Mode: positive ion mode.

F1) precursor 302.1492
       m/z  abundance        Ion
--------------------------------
  114.0544          9 C5H8NO2+
  116.0698          8 C5H10NO2+
  130.0646          8   C9H8N+
  132.0793         39  C9H10N+
  142.0641          6  C10H8N+
  144.0805          7 C10H10N+
  159.0903        100 C10H11N2+
  160.0933          9
  170.0587         14 C11H8NO+
  208.0962          5 C11H14NO3+ (C5H6N2 lost)
Annotation: Likely trp-pro, NC(Cc1c[nH]c2ccccc12)C(=O)N1CCCC1C(=O)O or a close isomer (C16H19N3O3, [M+H]+). Likely class: Carboxylic acids and derivatives. Observed at 161 s.
Candidates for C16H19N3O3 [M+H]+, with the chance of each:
  trp-pro, NC(Cc1c[nH]c2ccccc12)C(=O)N1CCCC1C(=O)O (0.82)
  other (0.18)

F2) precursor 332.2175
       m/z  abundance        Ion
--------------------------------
   72.0798          7  C4H10N+
   86.0958         45  C5H12N+
   87.0987          6
  105.0665          6
  120.0797         10  C8H10N+
  128.1060         17 C7H14NO+
  171.1474          9 C9H19N2O+
  173.1273        100 C8H17N2O2+
  174.1304          8
  204.0998         23 C12H14NO2+
Annotation: C15H30N3O5+; most likely C15H29N3O5 as [M+H]+. No structure assigned. Observed at 171 s.
Candidates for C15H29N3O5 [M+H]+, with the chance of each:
  Ser-Ile-Ile, CCC(C)C(NC(=O)C(NC(=O)C(N)CO)C(C)CC)C(=O)O (0.16)
  Ser-Leu-Leu, CC(C)CC(NC(=O)C(CC(C)C)NC(=O)C(N)CO)C(=O)O (0.15)
  Ser-Ile-Leu, CCC(C)C(NC(=O)C(N)CO)C(=O)NC(CC(C)C)C(=O)O (0.08)
  Thr-Val-Ile, CCC(C)C(NC(=O)C(NC(=O)C(N)C(C)O)C(C)C)C(=O)O (0.06)
  Ser-Leu-Ile, CCC(C)C(NC(=O)C(CC(C)C)NC(=O)C(N)CO)C(=O)O (0.06)
  other (0.49)

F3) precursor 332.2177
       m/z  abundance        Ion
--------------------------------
   86.0953         56  C5H12N+
  110.0691          9
  120.0802         44  C8H10N+
  126.0891          8
  128.1061         21 C7H14NO+
  129.0993         13
  156.0779          8
  173.1275        100 C8H17N2O2+
  174.1304          8
  201.1209          7 C9H17N2O3+
Annotation: C15H30N3O5+; most likely C15H29N3O5 as [M+H]+. No structure assigned. A better scan would help confirm this. Observed at 179 s.
Candidates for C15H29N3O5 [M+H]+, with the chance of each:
  Ser-Ile-Ile, CCC(C)C(NC(=O)C(NC(=O)C(N)CO)C(C)CC)C(=O)O (0.13)
  Ser-Leu-Leu, CC(C)CC(NC(=O)C(CC(C)C)NC(=O)C(N)CO)C(=O)O (0.12)
  Ser-Ile-Leu, CCC(C)C(NC(=O)C(N)CO)C(=O)NC(CC(C)C)C(=O)O (0.06)
  Thr-Val-Ile, CCC(C)C(NC(=O)C(NC(=O)C(N)C(C)O)C(C)C)C(=O)O (0.05)
  Ser-Leu-Ile, CCC(C)C(NC(=O)C(CC(C)C)NC(=O)C(N)CO)C(=O)O (0.05)
  other (0.59)

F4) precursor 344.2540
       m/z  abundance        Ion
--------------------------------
   72.0808         16  C4H10N+
   84.0783         19
   86.0950        100  C5H12N+
  110.0708         15  C5H8N3+
  120.0805         34  C8H10N+
  137.0225         15  C7H5O3+
  184.1337         15
  185.1644         54 C10H21N2O+
  229.1531         14 C11H21N2O3+
  267.0647         61
Annotation: Tentative composition C17H34N3O4+. Observed at 183 s.
Candidates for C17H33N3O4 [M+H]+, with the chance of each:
  Leu-Val-Ile, CCC(C)C(NC(=O)C(NC(=O)C(N)CC(C)C)C(C)C)C(=O)O (0.08)
  Val-Ile-Leu, CCC(C)C(NC(=O)C(N)C(C)C)C(=O)NC(CC(C)C)C(=O)O (0.06)
  Val-Ile-Ile, CCC(C)C(NC(=O)C(NC(=O)C(N)C(C)C)C(C)CC)C(=O)O (0.04)
  Ile-Val-Ile, CCC(C)C(N)C(=O)NC(C(=O)NC(C(=O)O)C(C)CC)C(C)C (0.04)
  other (0.78)

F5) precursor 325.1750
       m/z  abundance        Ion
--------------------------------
   96.0800          2
  122.0597          2
  124.0751          8 C7H10NO+
  136.0746         42 C8H10NO+
  137.0790          4
  164.0696        100 C9H10NO2+
  165.0730          7
  182.0797         12 C9H12NO3+
  254.1160          2
  323.1992          2
Annotation: Tentative composition C16H25N2O5+. The call may need more than this one scan. Observed at 187 s.

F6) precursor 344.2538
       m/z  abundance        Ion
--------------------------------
   72.0809         18  C4H10N+
   84.0801         13  C5H10N+
   86.0956        100  C5H12N+
  110.0706         15  C5H8N3+
  120.0787         13
  130.0655         21
  147.0425         20  C9H7O2+
  175.0381         78 C10H7O3+
  185.1639         41 C10H21N2O+
  342.1545         16
Annotation: Tentative composition C17H34N3O4+. Observed at 190 s.
Candidates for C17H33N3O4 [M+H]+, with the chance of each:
  Val-Ile-Leu, CCC(C)C(NC(=O)C(N)C(C)C)C(=O)NC(CC(C)C)C(=O)O (0.07)
  Ile-Val-Leu, CCC(C)C(N)C(=O)NC(C(=O)NC(CC(C)C)C(=O)O)C(C)C (0.06)
  Ile-Ile-Val, CCC(C)C(N)C(=O)NC(C(=O)NC(C(=O)O)C(C)C)C(C)CC (0.03)
  other (0.84)

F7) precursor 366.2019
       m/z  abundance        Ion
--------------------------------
   84.0799          9  C5H10N+
   86.0955          9  C5H12N+
  103.0542         12    C8H7+
  120.0796        100  C8H10N+
  121.0816         12
  129.1012         17 C6H13N2O+
  136.0741         13 C8H10NO+
  144.0783          9
  162.0893         25 C10H12NO+
  207.1117         78 C11H15N2O2+
Annotation: C18H28N3O5+; most likely C18H27N3O5 as [M+H]+. No structure assigned. Observed at 192 s.
Candidates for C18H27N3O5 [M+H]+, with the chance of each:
  Ser-Phe-Leu, CC(C)CC(NC(=O)C(Cc1ccccc1)NC(=O)C(N)CO)C(=O)O (0.23)
  Ser-Phe-Ile, CCC(C)C(NC(=O)C(Cc1ccccc1)NC(=O)C(N)CO)C(=O)O (0.15)
  other (0.62)

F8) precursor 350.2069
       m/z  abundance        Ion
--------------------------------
   84.0795         12  C5H10N+
   86.0953         39  C5H12N+
  120.0793        100  C8H10N+
  121.0821          7
  130.0847          6 C6H12NO2+
  146.0597          6  C9H8NO+
  157.1328         56 C8H17N2O+
  166.0851         19 C9H12NO2+
  188.0678         13
  192.1161          7
Annotation: Tentatively Ala-Leu-Phe, CC(C)CC(NC(=O)C(C)N)C(=O)NC(Cc1ccccc1)C(=O)O or a related isomer (C18H27N3O4, [M+H]+). Observed at 196 s.
Candidates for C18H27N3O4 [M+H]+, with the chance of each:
  Ala-Leu-Phe, CC(C)CC(NC(=O)C(C)N)C(=O)NC(Cc1ccccc1)C(=O)O (0.40)
  Ala-Ile-Phe, CCC(C)C(NC(=O)C(C)N)C(=O)NC(Cc1ccccc1)C(=O)O (0.04)
  Ala-Phe-Leu, CC(C)CC(NC(=O)C(Cc1ccccc1)NC(=O)C(C)N)C(=O)O (0.03)
  other (0.53)

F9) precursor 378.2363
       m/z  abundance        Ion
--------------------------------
   70.0644         16   C4H8N+
   72.0795         10  C4H10N+
   86.0949         32  C5H12N+
  120.0797        100  C8H10N+
  172.1127         13
  176.1060         12 C11H14NO+
  185.1644         10 C10H21N2O+
  217.1361         20
  219.1462         11
  229.1551         11 C14H19N3+•
Annotation: Tentatively Val-Ile-Phe, CCC(C)C(NC(=O)C(N)C(C)C)C(=O)NC(Cc1ccccc1)C(=O)O or a related isomer (C20H31N3O4, [M+H]+). Likely class: Polypeptides. A better scan would help confirm this. Observed at 199 s.
Candidates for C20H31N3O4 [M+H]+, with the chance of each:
  Val-Leu-Phe, CC(C)CC(NC(=O)C(N)C(C)C)C(=O)NC(Cc1ccccc1)C(=O)O (0.15)
  Val-Ile-Phe, CCC(C)C(NC(=O)C(N)C(C)C)C(=O)NC(Cc1ccccc1)C(=O)O (0.06)
  other (0.79)

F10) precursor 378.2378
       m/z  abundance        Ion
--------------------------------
   72.0797         34  C4H10N+
   86.0953         36  C5H12N+
  120.0801        100  C8H10N+
  121.0838         15
  159.0883         13
  166.0869         13
  172.1151         28
  185.1646         38
  217.1350         26
  229.1537         21 C11H21N2O3+
Annotation: C20H32N3O4+; most likely C20H31N3O4 as [M+H]+. No structure assigned. Observed at 204 s.
Candidates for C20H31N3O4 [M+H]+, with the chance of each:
  Val-Leu-Phe, CC(C)CC(NC(=O)C(N)C(C)C)C(=O)NC(Cc1ccccc1)C(=O)O (0.15)
  Leu-Val-Phe, CC(C)CC(N)C(=O)NC(C(=O)NC(Cc1ccccc1)C(=O)O)C(C)C (0.13)
  Val-Ile-Phe, CCC(C)C(NC(=O)C(N)C(C)C)C(=O)NC(Cc1ccccc1)C(=O)O (0.07)
  Ile-Val-Phe, CCC(C)C(N)C(=O)NC(C(=O)NC(Cc1ccccc1)C(=O)O)C(C)C (0.06)
  other (0.59)

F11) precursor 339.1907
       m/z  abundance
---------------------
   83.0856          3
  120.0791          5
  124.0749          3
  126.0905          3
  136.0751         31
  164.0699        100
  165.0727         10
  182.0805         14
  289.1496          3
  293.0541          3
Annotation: Ranked ion formulas (unconfirmed): C17H27N2O5+ 0.40. Small ions: 136.0751 C8H10NO+, 120.0791 C8H10N+. Observed at 215 s.

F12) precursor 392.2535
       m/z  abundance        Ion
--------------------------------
   86.0946         54
  110.0695          9  C5H8N3+
  120.0803         53  C8H10N+
  124.0740         20 C7H10NO+
  136.0726          9
  180.1015        100 C10H14NO2+
  181.1089         11 C10H15NO2+•
  199.1787         21 C11H23N2O+
  329.1237         12
  373.1182         13
Annotation: Tentatively Phe-Leu-Ile, CCC(C)C(NC(=O)C(CC(C)C)NC(=O)C(N)Cc1ccccc1)C(=O)O or a related isomer (C21H33N3O4, [M+H]+). A better scan would help confirm this. Observed at 217 s.

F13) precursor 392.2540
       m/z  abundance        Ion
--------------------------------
   86.0957         49  C5H12N+
  120.0796         94  C8H10N+
  121.0833          7
  126.0908          7 C7H12NO+
  166.0870          5
  180.1010        100 C10H14NO2+
  199.1789         13 C11H23N2O+
  233.1655         18
  234.1680          5
  390.1185          5
Annotation: Tentatively Leu-Ile-Phe, CCC(C)C(NC(=O)C(N)CC(C)C)C(=O)NC(Cc1ccccc1)C(=O)O or a related isomer (C21H33N3O4, [M+H]+). Observed at 222 s.

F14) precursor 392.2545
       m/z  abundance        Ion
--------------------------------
   86.0957         16  C5H12N+
  110.0647          6
  120.0790        100  C8H10N+
  121.0831         10
  126.0885          6
  180.1014         55 C10H14NO2+
  190.0839          6 C11H12NO2+
  204.0986          7
  233.1630         16 C14H21N2O+
  245.1915          5
Annotation: C21H34N3O4+; most likely C21H33N3O4 as [M+H]+. No structure assigned. Observed at 224 s.
Candidates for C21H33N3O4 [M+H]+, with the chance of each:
  Ile-Phe-Leu, CCC(C)C(N)C(=O)NC(Cc1ccccc1)C(=O)NC(CC(C)C)C(=O)O (0.10)
  Leu-Phe-Leu, CC(C)CC(N)C(=O)NC(Cc1ccccc1)C(=O)NC(CC(C)C)C(=O)O (0.08)
  Phe-Ile-Ile, CCC(C)C(NC(=O)C(NC(=O)C(N)Cc1ccccc1)C(C)CC)C(=O)O (0.08)
  Phe-Leu-Leu, CC(C)CC(NC(=O)C(CC(C)C)NC(=O)C(N)Cc1ccccc1)C(=O)O (0.07)
  Phe-Ile-Leu, CCC(C)C(NC(=O)C(N)Cc1ccccc1)C(=O)NC(CC(C)C)C(=O)O (0.06)
  other (0.61)

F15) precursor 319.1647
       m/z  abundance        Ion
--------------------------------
   96.0444         10  C5H6NO+
  134.0604         12
  135.0670          9
  136.0745         14 C8H10NO+
  148.0743        100 C9H10NO+
  149.0766         11
  166.0843         69 C9H12NO2+
  176.0694         36 C10H10NO2+
  178.0847          9 C10H12NO2+
  194.0814         53
Annotation: C17H23N2O4+; most likely C17H22N2O4 as [M+H]+. No structure assigned. Observed at 226 s.

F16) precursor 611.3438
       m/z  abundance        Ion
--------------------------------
  180.1003         10 C10H14NO2+
  344.1727         12 C22H22N3O+
  345.1807         61
  346.1848         11
  470.2654         70 C31H36NO3+
  471.2670         22
  486.2605         52 C31H36NO4+
  487.2639         16
  609.3259         11
  611.3391        100 C33H47N4O7+ precursor
Annotation: C33H47N4O7+; most likely C33H46N4O7 as [M+H]+. No structure assigned. Likely class: Tetrapyrroles and derivatives. A better scan would help confirm this. Observed at 227 s.

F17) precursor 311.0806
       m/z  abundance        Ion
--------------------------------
   92.0491         18 C6H6N+ (*c1ccc(N)cc1)
  108.0432         43  C6H6NO+
  154.0600         10 C6H8N3O2+ (*Nc1cc(OC)nc(OC)n1)
  155.0669          6
  156.0105         32 C6H6NO2S+ (*S(=O)(=O)c1ccc(N)cc1)
  156.0759        100 C6H10N3O2+ (*Nc1cc(OC)nc(OC)n1)
  173.0584          9
  218.0235          9
  245.1020          8 C12H13N4O2+ (H2O2S lost)
  311.0803         13 C12H15N4O4S+ precursor
Annotation: Likely Sulfadimethoxine, COc1cc(NS(=O)(=O)c2ccc(N)cc2)nc(OC)n1 (C12H14N4O4S, [M+H]+). Likely class: Benzene and substituted derivatives. Observed at 228 s.
Candidates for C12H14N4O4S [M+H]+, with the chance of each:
  Sulfadimethoxine, COc1cc(NS(=O)(=O)c2ccc(N)cc2)nc(OC)n1 (0.79)
  sulphamoprine, COc1cc(OC)nc(NS(=O)(=O)c2ccc(N)cc2)n1 (0.09)
  Sulfadoxine, COc1ncnc(NS(=O)(=O)c2ccc(N)cc2)c1OC (0.05)
  other (0.07)

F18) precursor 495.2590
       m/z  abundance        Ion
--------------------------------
   99.0433         59  C5H7O2+
  133.1008         41  C10H13+
  159.1158         72  C12H15+
  171.1159         39  C13H15+
  175.1472         91  C13H19+
  185.1315         40  C14H17+
  201.1263         83 C14H17O+
  247.1320        100 C15H19O3+
  371.2216         39
  477.2471         39 C26H37O8+ (H2O lost)
Annotation: Tentative composition C26H39O9+. Observed at 234 s.
Candidates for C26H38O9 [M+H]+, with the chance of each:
  fumigatonoid A, COC(=O)C1C(=O)C(C)(O)C23OOCC45CCC(=O)OC(C)(C)C4CCC(C)C5(CC2(C)C1C)O3 (0.15)
  C=CC1(C)CC(=O)C2(O)C(C)(O1)C(OC(C)=O)C(OC(C)=O)C1C(C)(C)CCC(OC(C)=O)C12C (0.07)
  other (0.78)

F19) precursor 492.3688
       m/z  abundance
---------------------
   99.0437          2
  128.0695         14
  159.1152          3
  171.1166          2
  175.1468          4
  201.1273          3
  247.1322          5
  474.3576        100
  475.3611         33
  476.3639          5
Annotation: C29H50NO5+; most likely C29H49NO5 as [M+H]+. No structure assigned. Observed at 237 s.

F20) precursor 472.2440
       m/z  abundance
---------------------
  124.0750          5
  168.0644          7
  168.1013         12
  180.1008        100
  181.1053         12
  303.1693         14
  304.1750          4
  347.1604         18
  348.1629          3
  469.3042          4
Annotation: Small ions: 168.1013 C9H14NO2+, 168.0644 C8H10NO3+, 124.0750 C7H10NO+. Observed at 241 s.

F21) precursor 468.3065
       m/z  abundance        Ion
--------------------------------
  110.0700          5  C5H8N3+
  124.0766          5
  156.0758         11 C6H10N3O2+
  168.0643          6 C8H10NO3+
  180.1008        100 C10H14NO2+
  181.1042          8
  303.1690         14
  347.1587         26
  422.3006          5
  468.3060         20 C24H42N3O6+ precursor
Annotation: Tentative composition C24H42N3O6+. Observed at 242 s.

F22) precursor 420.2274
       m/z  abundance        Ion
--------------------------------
   86.0968          7
  126.0893         18
  168.1008          8 C9H14NO2+
  180.0986         23
  220.0686          7
  230.1133          7
  295.1432        100 C18H19N2O2+
  296.1439         32
  301.1527          8 C17H21N2O3+
  418.2556         16
Annotation: C25H30N3O3+; most likely C25H29N3O3 as [M+H]+. No structure assigned. Observed at 244 s.

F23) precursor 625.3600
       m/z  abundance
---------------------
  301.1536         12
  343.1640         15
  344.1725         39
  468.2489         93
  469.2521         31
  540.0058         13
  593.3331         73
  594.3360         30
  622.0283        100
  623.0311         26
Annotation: C34H49N4O7+; most likely C34H48N4O7 as [M+H]+. No structure assigned. Observed at 245 s.

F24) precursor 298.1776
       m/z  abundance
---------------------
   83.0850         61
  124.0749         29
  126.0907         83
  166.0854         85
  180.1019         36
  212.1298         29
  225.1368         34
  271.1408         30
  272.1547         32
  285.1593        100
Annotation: Small ions: 126.0907 C7H12NO+, 124.0749 C7H10NO+, 83.0850 C6H11+. Observed at 248 s.

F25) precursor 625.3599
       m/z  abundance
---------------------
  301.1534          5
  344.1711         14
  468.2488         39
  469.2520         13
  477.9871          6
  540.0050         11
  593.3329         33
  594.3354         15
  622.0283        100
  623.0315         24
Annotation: Ion formula C34H49N4O7+; adduct and structure open. A better scan would help confirm this. Some main peaks are unassigned, so the spectrum may be mixed. Observed at 249 s.

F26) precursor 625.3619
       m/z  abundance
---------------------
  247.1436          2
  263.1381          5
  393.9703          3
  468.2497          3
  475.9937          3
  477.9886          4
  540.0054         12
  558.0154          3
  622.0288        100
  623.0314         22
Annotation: Tentative composition C34H49N4O7+. A better scan would help confirm this. Some main peaks are unassigned, so the spectrum may be mixed. Observed at 255 s.

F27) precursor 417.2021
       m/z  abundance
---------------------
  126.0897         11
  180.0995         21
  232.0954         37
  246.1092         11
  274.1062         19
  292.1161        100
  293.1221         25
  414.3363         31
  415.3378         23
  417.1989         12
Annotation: No annotation. Observed at 256 s.

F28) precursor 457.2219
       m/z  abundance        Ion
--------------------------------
   95.0487        100   C6H7O+
  157.1004         25  C12H13+
  171.1152         28  C13H15+
  185.1317         22  C14H17+
  227.1798         94
  251.1414         25 C18H19O+
  257.1526         25 C17H21O2+
  295.1329         22
  334.1381         97 C18H22O6+•
  361.1800         31
Annotation: Tentative composition C26H33O7+. Observed at 259 s.

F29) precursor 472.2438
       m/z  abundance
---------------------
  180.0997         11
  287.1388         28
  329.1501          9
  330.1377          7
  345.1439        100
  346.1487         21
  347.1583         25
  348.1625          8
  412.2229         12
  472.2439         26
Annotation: Ion formula C25H34N3O6+; adduct and structure open. A better scan would help confirm this. Observed at 259 s.

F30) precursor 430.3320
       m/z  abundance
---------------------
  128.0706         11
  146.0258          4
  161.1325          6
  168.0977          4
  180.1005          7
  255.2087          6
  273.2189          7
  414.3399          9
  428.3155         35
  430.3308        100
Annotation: Tentative composition C27H44NO3+. A better scan would help confirm this. Observed at 259 s.

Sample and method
Organism: Homo sapiens
Mass spectrometer: maXis
Preparation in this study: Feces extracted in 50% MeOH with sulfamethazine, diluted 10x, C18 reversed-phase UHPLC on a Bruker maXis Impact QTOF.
Material: feces
Clinical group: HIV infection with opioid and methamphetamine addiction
Treatment: no buffer
Method: C18 RP-UHPLC, Bruker maXis Impact
Extract: 50% methanol
Data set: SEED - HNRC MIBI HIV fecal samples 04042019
Tags: CMI, SEED, HIV, fecal, Human
MassIVE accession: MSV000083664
